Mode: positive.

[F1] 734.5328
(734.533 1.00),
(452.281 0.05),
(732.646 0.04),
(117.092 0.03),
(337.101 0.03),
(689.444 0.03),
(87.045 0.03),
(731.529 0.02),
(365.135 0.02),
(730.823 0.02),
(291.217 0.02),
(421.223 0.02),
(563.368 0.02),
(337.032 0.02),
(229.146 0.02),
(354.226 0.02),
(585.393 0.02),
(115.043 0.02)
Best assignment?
Best ion formula, uncertain: C44H73NNaO6+. This ion alone may not settle the call. Retention time: 556 s.

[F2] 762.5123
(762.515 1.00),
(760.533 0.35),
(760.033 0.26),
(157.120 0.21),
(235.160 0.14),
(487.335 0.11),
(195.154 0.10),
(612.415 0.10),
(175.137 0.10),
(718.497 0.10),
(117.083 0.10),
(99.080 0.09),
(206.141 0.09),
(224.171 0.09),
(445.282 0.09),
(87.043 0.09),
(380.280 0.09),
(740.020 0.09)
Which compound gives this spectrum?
Low-mass fragments fit 99.080 C6H11O+. Retention time: 556 s.

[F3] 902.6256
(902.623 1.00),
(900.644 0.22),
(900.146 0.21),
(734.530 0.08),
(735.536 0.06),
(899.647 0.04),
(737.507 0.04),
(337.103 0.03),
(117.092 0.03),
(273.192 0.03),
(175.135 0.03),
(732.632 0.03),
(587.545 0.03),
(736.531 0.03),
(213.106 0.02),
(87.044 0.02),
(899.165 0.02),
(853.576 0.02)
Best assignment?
Low-mass fragments fit 117.092 C6H13O2+, 87.044 C4H7O2+. Retention time: 557 s.

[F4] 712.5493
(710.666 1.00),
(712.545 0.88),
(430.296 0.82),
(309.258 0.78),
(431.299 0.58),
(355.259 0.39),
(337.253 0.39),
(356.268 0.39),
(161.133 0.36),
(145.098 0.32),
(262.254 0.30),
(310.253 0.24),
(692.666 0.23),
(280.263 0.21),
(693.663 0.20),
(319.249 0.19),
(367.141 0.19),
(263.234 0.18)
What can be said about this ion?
Low-mass fragments fit 161.133 C12H17+. Retention time: 557 s.

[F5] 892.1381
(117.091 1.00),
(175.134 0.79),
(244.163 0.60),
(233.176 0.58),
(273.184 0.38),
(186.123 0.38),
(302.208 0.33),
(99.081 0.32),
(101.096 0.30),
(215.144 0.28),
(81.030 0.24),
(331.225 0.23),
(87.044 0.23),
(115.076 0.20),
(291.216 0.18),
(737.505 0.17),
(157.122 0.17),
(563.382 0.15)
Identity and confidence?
Low-mass fragments fit 117.091 C6H13O2+, 115.076 C6H11O2+, 99.081 C6H11O+, 87.044 C4H7O2+. Retention time: 559 s.

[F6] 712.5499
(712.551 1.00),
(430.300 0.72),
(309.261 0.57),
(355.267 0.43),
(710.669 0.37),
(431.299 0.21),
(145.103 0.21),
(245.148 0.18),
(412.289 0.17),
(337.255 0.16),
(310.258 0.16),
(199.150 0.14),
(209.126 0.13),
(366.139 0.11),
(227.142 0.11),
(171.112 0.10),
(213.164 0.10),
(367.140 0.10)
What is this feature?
Composition C44H74NO6+; not identified further. A better scan would help confirm this. Much of the strong signal is not assigned to this ion. Retention time: 560 s.

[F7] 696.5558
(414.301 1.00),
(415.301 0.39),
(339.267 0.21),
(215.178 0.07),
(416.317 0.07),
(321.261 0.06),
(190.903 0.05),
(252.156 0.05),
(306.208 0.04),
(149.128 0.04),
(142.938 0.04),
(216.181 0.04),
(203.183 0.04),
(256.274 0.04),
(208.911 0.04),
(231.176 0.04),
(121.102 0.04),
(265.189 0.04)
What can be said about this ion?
Best ion formula, uncertain: C44H74NO5+. A better scan would help confirm this. Confidence 0.88. Retention time: 561 s.
Fragment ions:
  m/z 306.208 C18H28NO3+
  m/z 339.267 C24H35O+
  m/z 414.301 C26H40NO3+
  m/z 416.317 C26H42NO3+

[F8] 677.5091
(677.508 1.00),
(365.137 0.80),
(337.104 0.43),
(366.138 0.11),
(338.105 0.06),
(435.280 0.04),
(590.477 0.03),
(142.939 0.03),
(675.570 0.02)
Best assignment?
Best ion formula, uncertain: C37H70N2NaO7+. Retention time: 561 s.

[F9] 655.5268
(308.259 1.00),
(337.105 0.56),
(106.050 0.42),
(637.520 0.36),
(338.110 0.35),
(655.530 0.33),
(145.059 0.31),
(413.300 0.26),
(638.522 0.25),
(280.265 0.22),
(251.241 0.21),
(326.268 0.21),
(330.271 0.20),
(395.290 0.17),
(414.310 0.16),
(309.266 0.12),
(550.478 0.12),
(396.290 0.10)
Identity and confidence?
Likely NAGlySer 15:0/17:0, CCCCCCCCCCCCCCC(=O)OC(CCCCCCCC)CCCCCCCC(=O)NCC(=O)NC(CO)C(=O)O or a close isomer (C37H70N2O7, [M+H]+). Likely class: Carboxylic acids and derivatives. Confidence 0.75. Retention time: 561 s.
Ranked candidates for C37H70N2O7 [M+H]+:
  CC(C)CCCCCCCCCCCC(=O)OC(CCCCCCCCCCCC(C)C)CC(=O)NCC(=O)NC(CO)C(=O)O: 0.20
  NAGlySer 15:0/17:0, CCCCCCCCCCCCCCC(=O)OC(CCCCCCCC)CCCCCCCC(=O)NCC(=O)NC(CO)C(=O)O: 0.18
  CCCC(C)CCCCCCCCCC(CC(=O)NCC(=O)NC(CO)C(=O)O)OC(=O)CCCCCCCCCCCC(C)C: 0.06
  CCCCCCCCCCCCCCCC(=O)OC(CCCCCCCCCCCCCC)C(=O)NCC(=O)NC(CO)C(=O)O: 0.03
  none of these: 0.53
Fragment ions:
  m/z 106.050 C3H8NO3+
  m/z 308.259 C19H34NO2+
  m/z 326.268 C19H36NO3+
  m/z 395.290 C22H39N2O4+
  m/z 413.300 C22H41N2O5+
  m/z 638.522 C37H70N2O6+•
  m/z 655.530 C37H71N2O7+ (precursor)

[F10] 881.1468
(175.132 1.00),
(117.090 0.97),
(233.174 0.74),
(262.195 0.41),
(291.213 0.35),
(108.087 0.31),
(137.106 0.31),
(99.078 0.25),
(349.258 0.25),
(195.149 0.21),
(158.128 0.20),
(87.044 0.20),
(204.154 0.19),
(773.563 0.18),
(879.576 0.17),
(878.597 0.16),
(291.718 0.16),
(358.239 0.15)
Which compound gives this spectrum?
Low-mass fragments fit 158.128 C7H16N3O+, 87.044 C4H7O2+. Retention time: 562 s.

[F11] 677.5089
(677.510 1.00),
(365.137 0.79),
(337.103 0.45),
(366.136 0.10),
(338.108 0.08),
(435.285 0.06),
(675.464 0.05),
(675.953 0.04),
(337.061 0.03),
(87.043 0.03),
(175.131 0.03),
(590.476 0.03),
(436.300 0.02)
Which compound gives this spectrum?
Best ion formula, uncertain: C37H70N2NaO7+. Retention time: 562 s.

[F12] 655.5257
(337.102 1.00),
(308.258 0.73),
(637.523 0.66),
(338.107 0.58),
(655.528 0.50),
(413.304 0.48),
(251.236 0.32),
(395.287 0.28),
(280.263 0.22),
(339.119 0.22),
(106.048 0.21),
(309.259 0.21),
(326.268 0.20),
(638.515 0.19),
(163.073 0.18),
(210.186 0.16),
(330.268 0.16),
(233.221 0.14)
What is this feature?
Composition C37H71N2O7+; not identified further. Retention time: 562 s.

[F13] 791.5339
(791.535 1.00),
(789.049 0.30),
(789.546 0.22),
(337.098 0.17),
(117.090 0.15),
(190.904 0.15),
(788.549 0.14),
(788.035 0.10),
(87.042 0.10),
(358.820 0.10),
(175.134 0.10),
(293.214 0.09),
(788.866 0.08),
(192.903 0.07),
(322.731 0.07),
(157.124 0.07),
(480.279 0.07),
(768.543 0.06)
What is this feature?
No confident match or formula. Retention time: 564 s.

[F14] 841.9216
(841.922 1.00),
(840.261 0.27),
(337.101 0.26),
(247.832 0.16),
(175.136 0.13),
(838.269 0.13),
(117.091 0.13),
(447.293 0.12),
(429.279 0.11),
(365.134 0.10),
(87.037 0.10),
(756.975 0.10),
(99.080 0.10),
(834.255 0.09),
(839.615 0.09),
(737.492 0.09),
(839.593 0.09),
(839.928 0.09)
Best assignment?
Low-mass fragments fit 117.091 C6H13O2+. Retention time: 564 s.

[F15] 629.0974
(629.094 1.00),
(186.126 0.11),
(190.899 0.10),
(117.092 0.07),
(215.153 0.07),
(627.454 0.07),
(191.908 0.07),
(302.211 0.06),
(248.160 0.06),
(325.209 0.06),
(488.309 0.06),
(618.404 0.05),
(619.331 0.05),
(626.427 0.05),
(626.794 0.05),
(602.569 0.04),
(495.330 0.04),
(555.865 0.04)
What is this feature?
Reads as inorganic or metal-containing ion. A better scan would help confirm this. Confidence 0.55. Retention time: 568 s.

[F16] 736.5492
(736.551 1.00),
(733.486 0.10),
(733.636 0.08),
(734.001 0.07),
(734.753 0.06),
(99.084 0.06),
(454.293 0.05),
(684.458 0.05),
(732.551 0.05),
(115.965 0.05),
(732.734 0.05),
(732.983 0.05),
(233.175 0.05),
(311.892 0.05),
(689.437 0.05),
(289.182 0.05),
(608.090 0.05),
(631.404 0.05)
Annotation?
Composition C44H75NNaO6+; not identified further. This ion alone may not settle the call. Retention time: 571 s.

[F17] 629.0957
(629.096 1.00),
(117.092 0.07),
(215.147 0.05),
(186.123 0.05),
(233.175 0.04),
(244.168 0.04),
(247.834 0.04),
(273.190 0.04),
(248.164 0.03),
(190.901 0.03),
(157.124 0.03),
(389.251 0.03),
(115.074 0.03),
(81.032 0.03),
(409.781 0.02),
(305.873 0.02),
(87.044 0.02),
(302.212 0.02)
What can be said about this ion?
Low-mass fragments fit 117.092 C6H13O2+, 87.044 C4H7O2+. Retention time: 571 s.

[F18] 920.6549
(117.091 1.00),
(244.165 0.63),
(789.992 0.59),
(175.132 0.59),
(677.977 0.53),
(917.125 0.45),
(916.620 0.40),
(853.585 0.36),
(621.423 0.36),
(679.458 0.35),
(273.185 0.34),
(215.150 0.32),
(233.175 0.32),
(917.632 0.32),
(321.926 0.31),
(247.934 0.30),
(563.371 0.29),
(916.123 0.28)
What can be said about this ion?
Low-mass fragments fit 117.091 C6H13O2+. Retention time: 571 s.

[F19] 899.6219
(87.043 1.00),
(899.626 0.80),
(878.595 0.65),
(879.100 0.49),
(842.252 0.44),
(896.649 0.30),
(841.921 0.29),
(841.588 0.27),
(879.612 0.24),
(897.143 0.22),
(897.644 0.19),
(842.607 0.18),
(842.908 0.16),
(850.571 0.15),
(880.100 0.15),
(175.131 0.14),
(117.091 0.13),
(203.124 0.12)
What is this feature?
Low-mass fragments fit 117.091 C6H13O2+, 87.043 C4H7O2+. Retention time: 572 s.

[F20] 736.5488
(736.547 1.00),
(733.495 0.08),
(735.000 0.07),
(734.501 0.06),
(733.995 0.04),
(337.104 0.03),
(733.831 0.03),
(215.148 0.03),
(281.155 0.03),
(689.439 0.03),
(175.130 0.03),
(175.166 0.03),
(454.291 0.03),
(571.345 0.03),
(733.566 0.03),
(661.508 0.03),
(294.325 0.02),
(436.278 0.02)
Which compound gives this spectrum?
Composition C44H75NNaO6+; not identified further. This ion alone may not settle the call. Retention time: 575 s.

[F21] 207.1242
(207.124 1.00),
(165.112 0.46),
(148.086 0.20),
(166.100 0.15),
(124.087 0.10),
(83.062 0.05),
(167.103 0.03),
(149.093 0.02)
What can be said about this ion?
Best ion formula, uncertain: C10H15N4O+. A better scan would help confirm this. Retention time: 576 s.

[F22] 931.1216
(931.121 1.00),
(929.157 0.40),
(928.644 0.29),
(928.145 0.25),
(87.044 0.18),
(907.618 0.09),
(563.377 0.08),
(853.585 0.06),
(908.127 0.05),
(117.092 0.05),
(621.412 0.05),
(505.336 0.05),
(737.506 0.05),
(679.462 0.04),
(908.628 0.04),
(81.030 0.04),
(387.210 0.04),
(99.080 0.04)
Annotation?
Low-mass fragments fit 117.092 C6H13O2+, 87.044 C4H7O2+. Retention time: 577 s.

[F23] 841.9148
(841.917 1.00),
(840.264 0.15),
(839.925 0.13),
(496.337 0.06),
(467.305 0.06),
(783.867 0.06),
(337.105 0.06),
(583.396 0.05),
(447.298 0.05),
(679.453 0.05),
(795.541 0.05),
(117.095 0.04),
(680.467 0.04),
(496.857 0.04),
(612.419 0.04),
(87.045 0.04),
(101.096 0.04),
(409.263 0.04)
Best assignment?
Low-mass fragments fit 101.096 C6H13O+. Retention time: 578 s.

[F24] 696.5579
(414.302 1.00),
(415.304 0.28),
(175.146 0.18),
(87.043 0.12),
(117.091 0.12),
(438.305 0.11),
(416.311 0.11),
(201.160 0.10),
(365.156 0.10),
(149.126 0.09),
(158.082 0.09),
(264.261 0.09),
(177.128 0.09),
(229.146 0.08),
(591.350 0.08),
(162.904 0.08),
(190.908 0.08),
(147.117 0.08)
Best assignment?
Best ion formula, uncertain: C44H74NO5+. Confidence 0.74. Retention time: 580 s.
Fragment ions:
  m/z 117.091 C6H13O2+
  m/z 147.117 C11H15+
  m/z 177.128 C12H17O+
  m/z 414.302 C26H40NO3+

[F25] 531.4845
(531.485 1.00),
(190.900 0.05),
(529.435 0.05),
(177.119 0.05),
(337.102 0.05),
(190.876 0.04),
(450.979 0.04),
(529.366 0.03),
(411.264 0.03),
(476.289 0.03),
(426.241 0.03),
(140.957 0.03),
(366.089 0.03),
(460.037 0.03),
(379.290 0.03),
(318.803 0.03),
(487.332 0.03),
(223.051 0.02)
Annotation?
Best ion formula, uncertain: C32H64N2NaO2+. This ion alone may not settle the call. Retention time: 581 s.

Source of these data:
Organism: Homo sapiens
Instrument: maXis
Preparation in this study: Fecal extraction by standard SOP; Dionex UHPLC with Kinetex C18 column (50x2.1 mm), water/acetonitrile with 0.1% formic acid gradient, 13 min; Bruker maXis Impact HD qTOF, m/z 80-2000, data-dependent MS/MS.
Material: feces
Project: Danone fermentation study
